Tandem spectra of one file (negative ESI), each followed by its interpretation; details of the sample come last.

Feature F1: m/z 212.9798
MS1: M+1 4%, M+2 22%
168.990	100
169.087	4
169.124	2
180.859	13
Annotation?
[M-H]- of C4HF7O2; best candidate, uncertain: PFBA, O=C(O)C(F)(F)C(F)(F)C(F)(F)F. Likely class: Alkyl halides. (p = 0.58). It comes off at 11.4 min. Collision energy 28.
Peaks: 168.990: C3F7- loss of CO2
Possible structures for C4HF7O2 [M-H]- (probability): PFBA, O=C(O)C(F)(F)C(F)(F)C(F)(F)F, p=0.58; other, p=0.42

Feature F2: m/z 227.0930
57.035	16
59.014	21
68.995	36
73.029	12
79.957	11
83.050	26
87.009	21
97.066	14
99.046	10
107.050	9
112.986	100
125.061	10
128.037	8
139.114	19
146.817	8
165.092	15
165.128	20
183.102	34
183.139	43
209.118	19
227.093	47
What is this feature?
Ion formula probably C11H15O5-. The spectrum may be mixed. It comes off at 11.4 min. Collision energy 28.

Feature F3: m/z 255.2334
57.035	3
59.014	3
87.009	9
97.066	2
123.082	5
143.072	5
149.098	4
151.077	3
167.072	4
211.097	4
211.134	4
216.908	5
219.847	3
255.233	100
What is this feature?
Ion C16H31O2-, likely [M-H]- of C16H32O2; structure open. The spectrum may be mixed. It comes off at 11.5 min. Collision energy 28.

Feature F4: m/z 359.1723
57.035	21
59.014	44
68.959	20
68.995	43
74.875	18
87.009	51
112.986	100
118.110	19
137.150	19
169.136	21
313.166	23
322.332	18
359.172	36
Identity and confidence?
By mass alone: 87.009 C3H3O3-, 59.014 C2H3O2-, 57.035 C3H5O-. The spectrum may be mixed. It comes off at 11.4 min. Collision energy 28.

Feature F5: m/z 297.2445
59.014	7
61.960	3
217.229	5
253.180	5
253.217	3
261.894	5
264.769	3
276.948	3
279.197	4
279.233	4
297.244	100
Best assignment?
Ion formula probably C18H33O3-. The spectrum may be mixed. It comes off at 11.4 min. Collision energy 28.

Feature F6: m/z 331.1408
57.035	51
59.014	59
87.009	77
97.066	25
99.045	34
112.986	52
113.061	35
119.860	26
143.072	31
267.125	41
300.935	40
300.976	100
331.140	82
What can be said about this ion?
Ion formula probably C15H23O8-. This ion alone may not settle the call. (p = 0.85) The spectrum may be mixed. It comes off at 11.5 min. Collision energy 28.
Peaks: 331.140: C15H23O8- precursor; 143.072: C7H11O3-; 113.061: C6H9O2-; 99.045: C5H7O2-; 97.066: C6H9O-; 87.009: C3H3O3-; 59.014: C2H3O2-; 57.035: C3H5O-

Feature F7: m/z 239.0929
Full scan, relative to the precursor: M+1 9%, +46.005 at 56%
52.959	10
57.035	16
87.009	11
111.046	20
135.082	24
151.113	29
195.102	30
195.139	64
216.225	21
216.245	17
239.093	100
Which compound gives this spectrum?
Ion formula C12H15O5-; adduct and structure open. A better scan would help confirm this. It comes off at 11.5 min. Collision energy 28.

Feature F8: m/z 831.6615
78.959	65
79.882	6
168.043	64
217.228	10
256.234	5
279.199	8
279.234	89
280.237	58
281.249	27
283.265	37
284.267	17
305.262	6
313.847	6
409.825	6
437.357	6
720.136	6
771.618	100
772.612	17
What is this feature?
A weak lead: SM 39:1;O2, C44H89N2O6P, [M+CH3COO]-. (p = 0.69) The spectrum may be mixed. It comes off at 11.5 min. Collision energy 28.
Peaks: 283.265: C18H35O2-; 281.249: C18H33O2-; 279.234: C18H31O2-; 168.043: C4H11NO4P-; 78.959: O3P-

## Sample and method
Species: Mus musculus
Instrument: Thermo Q Exactive HF hybrid Orbitrap
Study design: Lipidomics of liver from wild-type and Cyp2c44 knockout mice on standard chow, testing whether loss of the epoxygenase changes hepatic lipid and fatty acid levels. Liver homogenates were analysed in positive and negative ionisation modes.
Run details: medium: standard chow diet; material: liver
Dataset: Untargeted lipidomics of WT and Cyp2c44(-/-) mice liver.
